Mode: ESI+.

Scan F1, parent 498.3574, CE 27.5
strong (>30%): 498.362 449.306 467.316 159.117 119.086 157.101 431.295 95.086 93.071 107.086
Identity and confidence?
Formula candidates: C31H48NO4+ 0.86. If C31H48NO4+: main product ions: 467.316 C30H43O4+, 449.306 C30H41O3+, 431.295 C30H39O2+, 159.117 C12H15+, 157.101 C12H13+, 119.086 C9H11+, 107.086 C8H11+, 95.086 C7H11+, 93.071 C7H9+. Losses from the precursor: CH5N to 467.316.

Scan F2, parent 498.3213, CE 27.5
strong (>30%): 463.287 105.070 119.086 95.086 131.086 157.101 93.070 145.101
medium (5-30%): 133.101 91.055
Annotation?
Ion C30H44NO5+, likely [M+NH4]+ of C30H40O5; structure open. Confidence 0.96.
Assigned peaks: 157.101 C12H13+; 145.101 C11H13+; 133.101 C10H13+; 131.086 C10H11+; 119.086 C9H11+; 105.070 C8H9+; 95.086 C7H11+; 93.070 C7H9+; 91.055 C7H7+

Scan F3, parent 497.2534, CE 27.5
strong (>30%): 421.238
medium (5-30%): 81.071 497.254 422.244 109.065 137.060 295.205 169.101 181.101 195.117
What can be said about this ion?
Low-mass fragments fit 169.101 C13H13+, 109.065 C7H9O+.

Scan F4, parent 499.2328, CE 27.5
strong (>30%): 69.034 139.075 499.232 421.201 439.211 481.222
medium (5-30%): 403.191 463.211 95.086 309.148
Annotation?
Ion C28H35O8+, likely [M+H]+ of C28H34O8; structure open. Confidence 0.82.
Candidates, with the chance of each: CC1=CC(C2OC34C(=O)CC5(O)CC67OC(=O)CC6OC(C)(C)C7CCC5C3=CCC4C2C)OC1=O as [M+H]+ (in silico) (0.13); schirubridilactone F, CC1=CC(C2OC34C(=CCC3C2C)C2C(O)CC3C(C)(C)OC5CC(=O)OC53CC2(O)CC4O)OC1=O as [M+H-H2O]+ (0.04); not listed (0.83)
Assigned peaks: 499.232 C28H35O8+ precursor; 481.222 C28H33O7+ (H2O lost); 463.211 C28H31O6+ (2 H2O lost); 439.211 C26H31O6+ (C2H4O2 lost); 421.201 C26H29O5+ (C2H6O3 lost); 403.191 C26H27O4+ (C2H8O4 lost); 309.148 C20H21O3+ (C8H14O5 lost); 139.075 C8H11O2+; 95.086 C7H11+; 69.034 C4H5O+

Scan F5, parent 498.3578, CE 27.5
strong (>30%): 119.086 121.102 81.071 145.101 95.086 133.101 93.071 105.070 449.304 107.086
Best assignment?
Ion C31H48NO4+, likely [M+NH4]+ of C31H44O4; structure open. Confidence 0.81.
Assigned peaks: 145.101 C11H13+; 133.101 C10H13+; 121.102 C9H13+; 119.086 C9H11+; 107.086 C8H11+; 105.070 C8H9+; 95.086 C7H11+; 93.071 C7H9+; 81.071 C6H9+

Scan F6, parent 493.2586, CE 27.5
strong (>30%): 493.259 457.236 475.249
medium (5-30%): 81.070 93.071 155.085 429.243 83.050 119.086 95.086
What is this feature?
Composition C30H37O6+; not identified further. Confidence 1.00.
Assigned peaks: 493.259 C30H37O6+ precursor; 475.249 C30H35O5+ (H2O lost); 429.243 C29H33O3+ (CH2O2 + H2O lost); 155.085 C12H11+; 119.086 C9H11+; 95.086 C7H11+; 93.071 C7H9+; 83.050 C5H7O+; 81.070 C6H9+

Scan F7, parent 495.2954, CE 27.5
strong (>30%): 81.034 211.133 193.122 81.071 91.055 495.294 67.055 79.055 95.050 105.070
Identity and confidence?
Best ion formula, uncertain: C27H43O8+. Confidence 0.83.
Assigned peaks: 495.294 C27H43O8+ precursor; 211.133 C12H19O3+; 193.122 C12H17O2+; 105.070 C8H9+; 95.050 C6H7O+; 91.055 C7H7+; 81.071 C6H9+; 81.034 C5H5O+; 79.055 C6H7+; 67.055 C5H7+

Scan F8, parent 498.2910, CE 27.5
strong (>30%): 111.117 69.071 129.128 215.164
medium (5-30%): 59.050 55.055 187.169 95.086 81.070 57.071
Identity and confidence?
Best ion formula, uncertain: C22H44NO11+. Confidence 0.63.
Assigned peaks: 215.164 C12H23O3+; 187.169 C11H23O2+; 129.128 C8H17O+; 111.117 C8H15+; 95.086 C7H11+; 81.070 C6H9+; 69.071 C5H9+; 59.050 C3H7O+; 57.071 C4H9+; 55.055 C4H7+

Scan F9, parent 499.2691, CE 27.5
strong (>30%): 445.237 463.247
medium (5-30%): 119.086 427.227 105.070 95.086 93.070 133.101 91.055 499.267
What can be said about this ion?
Ion C29H39O7+, likely [M+H]+ of C29H38O7; structure open. Confidence 0.82.
Assigned peaks: 499.267 C29H39O7+ precursor; 463.247 C29H35O5+ (2 H2O lost); 445.237 C29H33O4+ (3 H2O lost); 427.227 C29H31O3+ (H8O4 lost); 133.101 C10H13+; 119.086 C9H11+; 105.070 C8H9+; 95.086 C7H11+; 93.070 C7H9+; 91.055 C7H7+

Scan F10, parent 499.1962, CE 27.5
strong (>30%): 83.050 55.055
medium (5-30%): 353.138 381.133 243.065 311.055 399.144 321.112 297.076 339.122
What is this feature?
Ion C27H31O9+, likely [M+H]+ of C27H30O9; structure open. Confidence 0.83.
Assigned peaks: 399.144 C22H23O7+ (C5H8O2 lost); 381.133 C22H21O6+ (C5H10O3 lost); 353.138 C21H21O5+ (C6H10O4 lost); 339.122 C20H19O5+ (C7H12O4 lost); 311.055 C17H11O6+ (C10H20O3 lost); 297.076 C17H13O5+; 243.065 C14H11O4+; 83.050 C5H7O+; 55.055 C4H7+

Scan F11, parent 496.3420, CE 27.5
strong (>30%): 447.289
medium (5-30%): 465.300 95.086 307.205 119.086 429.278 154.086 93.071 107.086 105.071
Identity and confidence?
Best ion formula, uncertain: C31H46NO4+. Confidence 0.65.
Assigned peaks: 465.300 C30H41O4+ (CH5N lost); 447.289 C30H39O3+ (CH7NO lost); 307.205 C22H27O+ (C9H19NO3 lost); 154.086 C8H12NO2+; 119.086 C9H11+; 107.086 C8H11+; 105.071 C8H9+; 95.086 C7H11+; 93.071 C7H9+

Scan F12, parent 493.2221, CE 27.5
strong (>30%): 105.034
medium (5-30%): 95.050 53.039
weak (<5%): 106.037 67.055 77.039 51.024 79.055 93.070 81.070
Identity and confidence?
Formula candidates: C29H33O7+ 0.82. If C29H33O7+: peaks explained: 105.034 C7H5O+, 95.050 C6H7O+, 53.039 C4H5+.

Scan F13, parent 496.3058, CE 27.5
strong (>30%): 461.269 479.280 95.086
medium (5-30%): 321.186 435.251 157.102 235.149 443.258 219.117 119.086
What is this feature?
Best ion formula, uncertain: C30H42NO5+. Confidence 0.81.
Assigned peaks: 479.280 C30H39O5+ (NH3 lost); 461.269 C30H37O4+ (H2O + NH3 lost); 443.258 C30H35O3+ (2 H2O + NH3 lost); 321.186 C22H25O2+ (C8H17NO3 lost); 235.149 C18H19+; 219.117 C17H15+; 157.102 C12H13+; 119.086 C9H11+; 95.086 C7H11+

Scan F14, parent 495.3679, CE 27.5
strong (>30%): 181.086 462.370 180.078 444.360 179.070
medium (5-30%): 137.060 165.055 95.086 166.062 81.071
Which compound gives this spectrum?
Formula candidates: C29H51O6+ 0.81. Top candidate: [M+H]+ of C29H50O6. If C29H51O6+: main product ions: 181.086 C10H13O3+, 179.070 C10H11O3+, 165.055 C9H9O3+, 137.060 C8H9O2+, 95.086 C7H11+, 81.071 C6H9+.

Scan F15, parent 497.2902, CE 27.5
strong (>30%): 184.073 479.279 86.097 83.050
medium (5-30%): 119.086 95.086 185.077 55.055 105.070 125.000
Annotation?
Losses from the precursor: H2O to 479.279. Low-mass fragments fit 119.086 C9H11+, 105.070 C8H9+, 95.086 C7H11+, 86.097 C5H12N+, 83.050 C5H7O+.

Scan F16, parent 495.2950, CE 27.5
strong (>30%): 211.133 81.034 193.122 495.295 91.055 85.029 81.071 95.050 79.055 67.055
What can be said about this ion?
Best ion formula, uncertain: C27H43O8+. Confidence 0.83.
Assigned peaks: 495.295 C27H43O8+ precursor; 211.133 C12H19O3+; 193.122 C12H17O2+; 95.050 C6H7O+; 91.055 C7H7+; 85.029 C4H5O2+; 81.071 C6H9+; 81.034 C5H5O+; 79.055 C6H7+; 67.055 C5H7+

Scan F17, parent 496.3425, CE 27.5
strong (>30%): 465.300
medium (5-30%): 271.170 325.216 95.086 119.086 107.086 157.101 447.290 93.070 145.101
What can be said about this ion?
Best ion formula, uncertain: C31H46NO4+. Confidence 0.65.
Assigned peaks: 465.300 C30H41O4+ (CH5N lost); 447.290 C30H39O3+ (CH7NO lost); 325.216 C22H29O2+ (C9H17NO2 lost); 271.170 C18H23O2+; 157.101 C12H13+; 145.101 C11H13+; 119.086 C9H11+; 107.086 C8H11+; 95.086 C7H11+; 93.070 C7H9+

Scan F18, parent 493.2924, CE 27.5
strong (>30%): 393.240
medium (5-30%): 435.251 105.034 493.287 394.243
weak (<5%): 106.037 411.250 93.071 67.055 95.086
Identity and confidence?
Best ion formula, uncertain: C29H42NaO5+. Confidence 0.51.
Assigned peaks: 435.251 C26H36NaO4+ (C3H6O lost); 393.240 C24H34NaO3+ (C5H8O2 lost); 105.034 C7H5O+

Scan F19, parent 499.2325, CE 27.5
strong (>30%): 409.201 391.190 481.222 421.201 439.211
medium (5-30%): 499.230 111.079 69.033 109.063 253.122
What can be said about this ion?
Ion C28H35O8+, likely [M+H]+ of C28H34O8; structure open. Confidence 0.78.
Assigned peaks: 499.230 C28H35O8+ precursor; 481.222 C28H33O7+ (H2O lost); 439.211 C26H31O6+ (C2H4O2 lost); 421.201 C26H29O5+ (C2H6O3 lost); 409.201 C25H29O5+ (C3H6O3 lost); 391.190 C25H27O4+ (C3H8O4 lost); 253.122 C17H17O2+; 69.033 C4H5O+

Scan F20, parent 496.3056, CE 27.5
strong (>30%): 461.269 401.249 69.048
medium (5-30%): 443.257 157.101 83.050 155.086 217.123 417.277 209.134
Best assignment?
Best ion formula, uncertain: C30H42NO5+. Confidence 0.80.
Assigned peaks: 461.269 C30H37O4+ (H2O + NH3 lost); 401.249 C28H33O2+ (C2H9NO3 lost); 217.123 C14H17O2+; 209.134 C16H17+; 157.101 C12H13+; 155.086 C12H11+; 83.050 C5H7O+

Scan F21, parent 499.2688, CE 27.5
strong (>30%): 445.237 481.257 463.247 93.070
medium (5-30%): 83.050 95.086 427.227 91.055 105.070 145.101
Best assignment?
Ion C29H39O7+, likely [M+H]+ of C29H38O7; structure open. Confidence 0.81.
Assigned peaks: 445.237 C29H33O4+ (3 H2O lost); 427.227 C29H31O3+ (H8O4 lost); 145.101 C11H13+; 105.070 C8H9+; 95.086 C7H11+; 93.070 C7H9+; 91.055 C7H7+; 83.050 C5H7O+

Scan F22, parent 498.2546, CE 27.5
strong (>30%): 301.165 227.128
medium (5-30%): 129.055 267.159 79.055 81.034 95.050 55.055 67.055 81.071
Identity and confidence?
Ion C21H40NO12+, likely [M+NH4]+ of C21H36O12; structure open. Confidence 0.81.
Assigned peaks: 301.165 C15H25O6+ (C6H15NO6 lost); 267.159 C15H23O4+; 227.128 C12H19O4+; 129.055 C6H9O3+; 95.050 C6H7O+; 81.071 C6H9+; 81.034 C5H5O+; 79.055 C6H7+; 67.055 C5H7+; 55.055 C4H7+

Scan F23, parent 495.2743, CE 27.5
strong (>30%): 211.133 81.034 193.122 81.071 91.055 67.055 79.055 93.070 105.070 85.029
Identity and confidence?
Best ion formula, uncertain: C30H39O6+. Confidence 0.63.
Assigned peaks: 211.133 C12H19O3+; 193.122 C12H17O2+; 105.070 C8H9+; 93.070 C7H9+; 91.055 C7H7+; 85.029 C4H5O2+; 81.071 C6H9+; 81.034 C5H5O+; 79.055 C6H7+; 67.055 C5H7+

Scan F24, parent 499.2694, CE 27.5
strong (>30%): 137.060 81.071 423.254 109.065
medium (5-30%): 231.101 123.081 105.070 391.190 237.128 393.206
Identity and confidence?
Best ion formula, uncertain: C29H39O7+. Confidence 0.86.
Assigned peaks: 423.254 C27H35O4+ (C2H4O3 lost); 393.206 C25H29O4+ (C4H10O3 lost); 237.128 C17H17O+; 137.060 C8H9O2+; 123.081 C8H11O+; 109.065 C7H9O+; 105.070 C8H9+; 81.071 C6H9+

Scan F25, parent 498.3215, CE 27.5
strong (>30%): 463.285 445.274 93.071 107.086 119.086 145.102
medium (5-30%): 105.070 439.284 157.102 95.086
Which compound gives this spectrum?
Best ion formula, uncertain: C30H44NO5+. Confidence 0.89.
Assigned peaks: 463.285 C30H39O4+ (H2O + NH3 lost); 445.274 C30H37O3+ (2 H2O + NH3 lost); 439.284 C28H39O4+ (C2H5NO lost); 157.102 C12H13+; 145.102 C11H13+; 119.086 C9H11+; 107.086 C8H11+; 105.070 C8H9+; 95.086 C7H11+; 93.071 C7H9+

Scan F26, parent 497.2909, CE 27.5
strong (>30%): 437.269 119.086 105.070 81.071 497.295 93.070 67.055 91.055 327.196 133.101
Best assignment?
Formula candidates: C30H41O6+ 0.64. If C30H41O6+: peaks explained: 437.269 C28H37O4+, 327.196 C21H27O3+, 133.101 C10H13+, 119.086 C9H11+, 105.070 C8H9+, 93.070 C7H9+, 91.055 C7H7+, 81.071 C6H9+, 67.055 C5H7+.

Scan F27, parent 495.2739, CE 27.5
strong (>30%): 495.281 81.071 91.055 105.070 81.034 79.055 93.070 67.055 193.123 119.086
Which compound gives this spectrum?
Low-mass fragments fit 119.086 C9H11+, 105.070 C8H9+, 93.070 C7H9+, 91.055 C7H7+. Often a marker: 91.055 (benzyl or tropylium); isomers are possible.

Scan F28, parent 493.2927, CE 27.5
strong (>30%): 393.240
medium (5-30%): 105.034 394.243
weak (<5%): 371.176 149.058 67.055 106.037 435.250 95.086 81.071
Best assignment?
Best ion formula, uncertain: C29H42NaO5+. Confidence 0.51.
Assigned peaks: 393.240 C24H34NaO3+ (C5H8O2 lost); 149.058 C7H10NaO2+; 105.034 C7H5O+

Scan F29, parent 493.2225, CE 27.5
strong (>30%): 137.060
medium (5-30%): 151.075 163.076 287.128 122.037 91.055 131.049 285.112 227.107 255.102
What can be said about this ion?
Best ion formula, uncertain: C29H33O7+. Confidence 0.81.
Assigned peaks: 287.128 C17H19O4+; 285.112 C17H17O4+; 255.102 C16H15O3+; 227.107 C15H15O2+; 163.076 C10H11O2+; 151.075 C9H11O2+; 137.060 C8H9O2+; 131.049 C9H7O+; 122.037 C7H6O2+•; 91.055 C7H7+

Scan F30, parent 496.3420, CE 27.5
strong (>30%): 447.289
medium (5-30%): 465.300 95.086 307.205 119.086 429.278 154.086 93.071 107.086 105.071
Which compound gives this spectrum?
Best ion formula, uncertain: C31H46NO4+. Confidence 0.65.
Assigned peaks: 465.300 C30H41O4+ (CH5N lost); 447.289 C30H39O3+ (CH7NO lost); 307.205 C22H27O+ (C9H19NO3 lost); 154.086 C8H12NO2+; 119.086 C9H11+; 107.086 C8H11+; 105.071 C8H9+; 95.086 C7H11+; 93.071 C7H9+

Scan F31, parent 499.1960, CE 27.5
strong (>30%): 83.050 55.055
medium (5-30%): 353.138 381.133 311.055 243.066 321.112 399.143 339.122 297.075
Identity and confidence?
Ion C27H31O9+, likely [M+H]+ of C27H30O9; structure open. Confidence 0.83.
Assigned peaks: 399.143 C22H23O7+ (C5H8O2 lost); 381.133 C22H21O6+ (C5H10O3 lost); 353.138 C21H21O5+ (C6H10O4 lost); 339.122 C20H19O5+ (C7H12O4 lost); 311.055 C17H11O6+ (C10H20O3 lost); 243.066 C14H11O4+; 83.050 C5H7O+; 55.055 C4H7+

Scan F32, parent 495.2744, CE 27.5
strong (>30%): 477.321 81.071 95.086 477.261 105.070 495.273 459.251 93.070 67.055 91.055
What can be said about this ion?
Best ion formula, uncertain: C30H39O6+. Confidence 0.62.
Assigned peaks: 495.273 C30H39O6+ precursor; 105.070 C8H9+; 95.086 C7H11+; 93.070 C7H9+; 91.055 C7H7+; 81.071 C6H9+; 67.055 C5H7+

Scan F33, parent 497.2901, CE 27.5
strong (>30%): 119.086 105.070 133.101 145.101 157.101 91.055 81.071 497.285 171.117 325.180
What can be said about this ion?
Formula candidates: C30H41O6+ 0.85. If C30H41O6+: fragment formulas: 325.180 C21H25O3+, 171.117 C13H15+, 157.101 C12H13+, 145.101 C11H13+, 133.101 C10H13+, 119.086 C9H11+, 105.070 C8H9+, 91.055 C7H7+, 81.071 C6H9+.

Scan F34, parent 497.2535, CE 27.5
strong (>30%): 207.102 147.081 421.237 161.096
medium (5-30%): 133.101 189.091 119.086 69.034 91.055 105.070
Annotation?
Best ion formula, uncertain: C29H37O7+. Confidence 0.77.
Assigned peaks: 421.237 C27H33O4+ (C2H4O3 lost); 207.102 C12H15O3+; 189.091 C12H13O2+; 161.096 C11H13O+; 147.081 C10H11O+; 133.101 C10H13+; 119.086 C9H11+; 105.070 C8H9+; 91.055 C7H7+; 69.034 C4H5O+

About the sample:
Species named by the depositors: Schisandra chinensis
Acquired on: Q Exactive
Dataset: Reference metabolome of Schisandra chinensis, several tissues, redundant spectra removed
